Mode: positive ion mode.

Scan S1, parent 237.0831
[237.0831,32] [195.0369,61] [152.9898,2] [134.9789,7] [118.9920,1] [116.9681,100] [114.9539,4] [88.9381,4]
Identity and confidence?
Reads as calcium adduct ion (CaC8H21O3S+). (p = 0.93). Elutes at 526 s.

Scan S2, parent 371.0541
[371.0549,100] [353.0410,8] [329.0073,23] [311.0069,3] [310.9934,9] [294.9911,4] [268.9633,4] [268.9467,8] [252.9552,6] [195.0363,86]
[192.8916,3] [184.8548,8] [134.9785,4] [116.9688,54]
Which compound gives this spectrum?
Likely metal adduct ion. (p = 0.78). Elutes at 536 s.

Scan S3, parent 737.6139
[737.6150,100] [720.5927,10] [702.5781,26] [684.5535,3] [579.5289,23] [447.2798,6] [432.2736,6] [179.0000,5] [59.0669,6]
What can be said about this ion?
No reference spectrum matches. Formula candidates: C40H86N2O7P+, score 0.14. Losses from the precursor: H2O + NH3 to 702.5781. Elutes at 529 s.

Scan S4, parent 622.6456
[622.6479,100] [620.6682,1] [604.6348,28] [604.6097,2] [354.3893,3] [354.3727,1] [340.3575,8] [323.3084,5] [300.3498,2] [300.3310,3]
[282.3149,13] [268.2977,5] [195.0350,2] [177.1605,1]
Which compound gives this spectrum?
Tentative composition C41H84NO2+. This scan alone may not settle the call. Elutes at 543 s.

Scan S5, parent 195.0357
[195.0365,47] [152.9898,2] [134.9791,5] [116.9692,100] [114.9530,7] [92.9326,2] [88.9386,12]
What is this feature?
Likely inorganic or metal-containing ion. (p = 0.80). Elutes at 501 s.

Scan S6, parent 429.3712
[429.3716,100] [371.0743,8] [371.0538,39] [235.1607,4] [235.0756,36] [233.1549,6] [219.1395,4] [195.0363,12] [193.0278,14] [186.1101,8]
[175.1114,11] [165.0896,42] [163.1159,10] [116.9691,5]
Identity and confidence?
The ion is C29H49O2+. This scan alone may not settle the call. Elutes at 523 s.

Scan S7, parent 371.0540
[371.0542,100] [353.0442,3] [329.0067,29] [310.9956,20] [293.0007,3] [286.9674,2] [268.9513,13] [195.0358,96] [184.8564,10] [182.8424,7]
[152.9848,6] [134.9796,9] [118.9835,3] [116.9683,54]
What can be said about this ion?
Likely metal adduct ion. (p = 0.78). Elutes at 506 s.

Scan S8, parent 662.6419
[662.6325,42] [658.6129,7] [644.6362,100] [C43H82NO2+] [626.6283,6] [282.2760,2] [278.2862,18] [264.2864,2] [264.2644,14] [262.2610,1] [252.2723,3]
Best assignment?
Ion C43H84NO3+, likely [M+H]+ of C43H83NO3; structure open. This scan alone may not settle the call. (p = 0.80). Elutes at 519 s.

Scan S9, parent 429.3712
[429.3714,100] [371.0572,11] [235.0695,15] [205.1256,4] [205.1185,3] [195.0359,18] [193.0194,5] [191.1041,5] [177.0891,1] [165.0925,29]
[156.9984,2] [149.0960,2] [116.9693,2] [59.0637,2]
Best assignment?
The ion is C29H49O2+. This scan alone may not settle the call. Elutes at 501 s.

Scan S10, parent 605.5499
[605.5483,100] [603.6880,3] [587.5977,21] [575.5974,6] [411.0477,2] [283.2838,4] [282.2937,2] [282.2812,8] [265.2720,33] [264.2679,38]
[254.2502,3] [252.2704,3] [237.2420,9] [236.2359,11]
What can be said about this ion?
Tentative composition C39H73O4+. Another ion of the same compound would help confirm this. Elutes at 508 s.

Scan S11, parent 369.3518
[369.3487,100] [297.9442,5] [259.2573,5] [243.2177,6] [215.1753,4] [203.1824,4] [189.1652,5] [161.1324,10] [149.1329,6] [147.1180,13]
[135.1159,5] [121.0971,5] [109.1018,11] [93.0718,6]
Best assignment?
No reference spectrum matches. Formula: undetermined. Fragments with one fitting formula: 161.1324 C12H17+, 149.1329 C11H17+, 121.0971 C4H13N2O2+, 109.1018 C8H13+. Elutes at 513 s.

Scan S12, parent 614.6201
[614.6229,100] [precursor] [597.4292,3] [579.3870,3] [579.3671,3] [551.3143,2] [340.3595,4] [295.0254,2] [281.0150,5] [277.2197,1] [268.2966,2]
[266.9980,2] [264.2691,91] [C18H34N+] [252.9816,3]
Best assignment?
Tentative composition C42H80NO+. This scan alone may not settle the call. (p = 0.71). Elutes at 536 s.

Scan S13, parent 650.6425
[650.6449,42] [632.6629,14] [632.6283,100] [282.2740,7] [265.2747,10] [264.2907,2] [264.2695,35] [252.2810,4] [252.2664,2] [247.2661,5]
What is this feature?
The ion is C42H84NO3+. This scan alone may not settle the call. Elutes at 504 s.

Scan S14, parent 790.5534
[790.5605,100] [precursor] [773.5604,6] [772.5684,8] [772.5457,38] [C42H79NO9P+] [772.5117,1] [756.5490,71] [754.5370,8] [C42H77NO8P+] [702.4601,6] [697.3169,3] [690.4539,3]
[605.5651,6] [C36H78O4P+] [605.5451,4] [184.0730,45] [C5H15NO4P+] [124.9964,3]
Annotation?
Tentative composition C42H81NO10P+. (p = 0.69). Elutes at 547 s.

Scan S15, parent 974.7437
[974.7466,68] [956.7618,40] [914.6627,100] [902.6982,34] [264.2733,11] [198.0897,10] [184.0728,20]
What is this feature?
The ion is C54H104NO13+. This scan alone may not settle the call. Elutes at 490 s.

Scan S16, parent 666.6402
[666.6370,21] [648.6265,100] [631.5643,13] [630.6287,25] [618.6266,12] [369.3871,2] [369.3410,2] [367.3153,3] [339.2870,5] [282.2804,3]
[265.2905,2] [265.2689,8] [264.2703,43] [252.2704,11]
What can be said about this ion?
Tentative composition C42H84NO4+. This scan alone may not settle the call. Elutes at 521 s.

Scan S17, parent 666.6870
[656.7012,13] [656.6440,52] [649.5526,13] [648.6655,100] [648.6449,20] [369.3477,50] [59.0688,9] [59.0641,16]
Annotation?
Likely inorganic or metal-containing ion. This scan alone may not settle the call. (p = 0.71). Elutes at 536 s.

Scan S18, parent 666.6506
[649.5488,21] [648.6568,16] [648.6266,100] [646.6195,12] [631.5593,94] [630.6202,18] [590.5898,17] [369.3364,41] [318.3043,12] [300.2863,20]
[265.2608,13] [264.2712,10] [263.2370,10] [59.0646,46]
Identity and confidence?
Likely inorganic or metal-containing ion. This scan alone may not settle the call. (p = 0.62). Elutes at 496 s.

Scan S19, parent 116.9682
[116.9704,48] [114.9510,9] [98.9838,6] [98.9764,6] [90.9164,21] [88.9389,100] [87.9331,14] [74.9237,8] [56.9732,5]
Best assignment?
Likely inorganic or metal-containing ion. (p = 0.80). Elutes at 523 s.

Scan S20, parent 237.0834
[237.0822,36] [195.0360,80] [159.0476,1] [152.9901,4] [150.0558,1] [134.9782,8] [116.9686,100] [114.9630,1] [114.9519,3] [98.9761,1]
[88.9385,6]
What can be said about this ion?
Reads as calcium adduct ion (CaC8H21O3S+). (p = 0.93). Elutes at 505 s.

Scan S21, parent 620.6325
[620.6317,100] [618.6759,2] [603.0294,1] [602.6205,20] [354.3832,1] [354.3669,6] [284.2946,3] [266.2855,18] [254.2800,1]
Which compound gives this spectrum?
The ion is C41H82NO2+. This scan alone may not settle the call. Elutes at 531 s.

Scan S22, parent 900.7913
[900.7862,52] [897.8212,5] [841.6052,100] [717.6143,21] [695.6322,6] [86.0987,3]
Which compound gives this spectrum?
Tentative composition C57H104NO6+. What was isolated is the M+2 isotope of that ion. Elutes at 495 s.

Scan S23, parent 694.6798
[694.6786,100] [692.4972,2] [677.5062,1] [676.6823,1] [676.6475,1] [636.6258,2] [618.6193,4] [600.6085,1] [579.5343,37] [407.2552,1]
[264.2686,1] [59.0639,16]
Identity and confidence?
Likely inorganic or metal-containing ion. (p = 0.80). Elutes at 521 s.

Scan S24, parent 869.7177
[869.7190,100] [precursor] [866.9381,1] [851.7202,1] [745.5967,1] [711.5765,1] [615.4935,1] [C37H68NaO5+] [613.4810,28] [C37H66NaO5+] [589.4803,18] [C35H66NaO5+] [587.4661,2] [577.5154,1]
[575.5005,21] [C35H68NaO4+] [351.2521,1] [277.2163,9] [C18H29O2+] [179.1435,1]
Best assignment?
Tentative composition C53H98NaO7+. Elutes at 552 s.

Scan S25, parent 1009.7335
[1009.7274,26] [precursor] [900.6843,1] [841.6094,2] [815.6967,100] [184.0730,14] [C5H15NO4P+]
Annotation?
Ion C60H102N2O8P+, likely [M+NH4]+ of C60H98NO8P; structure open. (p = 0.74). Elutes at 495 s.

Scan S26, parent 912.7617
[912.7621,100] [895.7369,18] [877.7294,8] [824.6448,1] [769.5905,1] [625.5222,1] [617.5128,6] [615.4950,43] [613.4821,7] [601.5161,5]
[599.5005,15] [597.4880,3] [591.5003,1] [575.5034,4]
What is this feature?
The ion is C57H102NO7+. Elutes at 550 s.

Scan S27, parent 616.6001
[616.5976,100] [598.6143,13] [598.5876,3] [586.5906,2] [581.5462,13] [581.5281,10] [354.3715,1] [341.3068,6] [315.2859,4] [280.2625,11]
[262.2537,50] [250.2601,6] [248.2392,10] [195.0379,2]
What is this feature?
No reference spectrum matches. Formula candidates: C41H78NO2+, score 0.73. Assuming C41H78NO2+: fragment formulas: 280.2625 C18H34NO+, 262.2537 C18H32N+. Elutes at 503 s.

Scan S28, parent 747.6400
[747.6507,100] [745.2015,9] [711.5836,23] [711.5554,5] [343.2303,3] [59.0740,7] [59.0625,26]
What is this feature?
Tentative composition C42H88N2O6P+. This scan alone may not settle the call. Elutes at 554 s.

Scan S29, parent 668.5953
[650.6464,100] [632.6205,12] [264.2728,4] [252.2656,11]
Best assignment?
The ion is C42H79NNaO3+. Another ion of the same compound would help confirm this. Elutes at 489 s.

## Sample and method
Species named by the depositors: Homo sapiens/Rattus norvegicus
Method: QTOF positive mode
Dataset: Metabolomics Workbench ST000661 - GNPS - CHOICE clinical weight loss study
